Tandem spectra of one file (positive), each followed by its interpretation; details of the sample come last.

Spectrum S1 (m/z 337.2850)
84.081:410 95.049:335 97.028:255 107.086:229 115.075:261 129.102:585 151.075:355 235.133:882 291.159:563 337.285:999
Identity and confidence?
By mass alone: 151.075 C9H11O2+, 129.102 C6H13N2O+, 115.075 C6H11O2+, 107.086 C8H11+, 97.028 C5H5O2+, 95.049 C6H7O+, 84.081 C5H10N+. Retention 7.7 min.

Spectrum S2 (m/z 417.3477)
95.085:45[C7H11+] 107.085:48[C8H11+] 109.065:45[C7H9O+] 109.101:42[C8H13+] 114.091:199[C6H12NO+] 121.101:45 131.118:87[C6H15N2O+] 135.080:42[C9H11O+] 349.285:957[C21H37N2O2+] 417.348:999[precursor]
Which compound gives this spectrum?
Ion formula probably C26H45N2O2+. Retention 7.6 min.

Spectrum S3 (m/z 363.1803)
107.086:265[C8H11+] 135.080:219[C9H11O+] 163.112:222[C11H15O+] 241.135:302 279.124:261 299.164:276[C19H23O3+] 317.175:296[C19H25O4+] 327.159:290[C20H23O4+] 345.171:546 363.181:999[precursor]
Annotation?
The ion is C20H27O6+. Retention 7.2 min.
Possible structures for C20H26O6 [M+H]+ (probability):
  6% Nodosin, C=C1C(=O)C23CC1CC(O)C2C12COC(O)C1C(C)(C)CCC2OC3=O
  4% C=C(C)C1CCC2(O)C(=O)OC3CC(C)(CC(=O)C=C(C)C(=O)C1)OC32
  90% not listed

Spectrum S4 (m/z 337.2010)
85.028:96[C4H5O2+] 97.028:258[C5H5O2+] 107.085:82[C8H11+] 151.075:384[C9H11O2+] 189.127:116[C13H17O+] 207.138:148[C13H19O2+] 235.133:771[C14H19O3+] 305.174:93[C18H25O4+] 319.226:999 337.200:753[precursor]
What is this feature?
The ion is C19H29O5+. Retention 7.5 min.

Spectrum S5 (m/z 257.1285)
93.070:439[C7H9+] 107.085:384[C8H11+] 109.101:430[C8H13+] 125.096:411[C8H13O+] 179.107:487[C11H15O2+] 228.089:398[C13H12N2O2+•] 229.099:374 229.134:675[C14H17N2O+] 242.105:613[C14H14N2O2+•] 257.127:999[precursor]
Annotation?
Ion formula probably C15H17N2O2+. Possibly formed in the source. Retention 7.4 min.

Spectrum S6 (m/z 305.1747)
95.085:176[C7H11+] 151.075:152[C9H11O2+] 158.060:624 189.091:210[C12H13O2+] 227.143:206[C16H19O+] 231.101:219[C14H15O3+] 245.153:211[C16H21O2+] 263.164:197[C16H23O3+] 287.166:315 305.174:999[precursor]
Best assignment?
The ion is C18H25O4+. This scan alone may not settle the call. Retention 6.9 min.

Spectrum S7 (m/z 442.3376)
97.065:17 99.080:43[C6H11O+] 101.096:38 115.075:81[C6H11O2+] 117.091:999[C6H13O2+] 175.133:402[C9H19O3+] 233.175:126[C12H25O4+] 251.185:55[C12H27O5+] 291.217:21 425.311:111[C21H45O8+]
Best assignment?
Likely PPG (7), CC(O)COC(C)COC(C)COC(C)COC(C)COC(C)COC(C)CO (C21H44O8, [M+NH4]+). Class: Organooxygen compounds. Retention 7.0 min.
Possible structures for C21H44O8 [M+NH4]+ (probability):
  76% PPG (7), CC(O)COC(C)COC(C)COC(C)COC(C)COC(C)COC(C)CO
  4% CC(O)COCC(C)OCC(C)OCC(C)OCC(C)OCC(C)OCC(C)O
  20% not listed

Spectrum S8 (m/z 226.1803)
81.070:237[C6H9+] 95.085:152[C7H11+] 107.085:140[C8H11+] 124.084:144 125.096:265[C8H13O+] 150.099:158 166.133:161 208.141:426 208.169:425[C13H22NO+] 226.180:999[precursor]
Which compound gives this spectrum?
The ion is C13H24NO2+. Retention 7.5 min.

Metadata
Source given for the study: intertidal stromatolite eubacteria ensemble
Acquired on: Q Exactive
Preparation in this study: Water filtered, solid-phase extracted (PPL), eluted with methanol; reverse-phase C18 LC-MS on Q Exactive, positive electrospray.
Setting: stromatolite barrage pool
Site: S7
Material: pool water (dissolved organic matter)
Method: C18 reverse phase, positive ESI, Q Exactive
Extract: methanol (100%)
Project: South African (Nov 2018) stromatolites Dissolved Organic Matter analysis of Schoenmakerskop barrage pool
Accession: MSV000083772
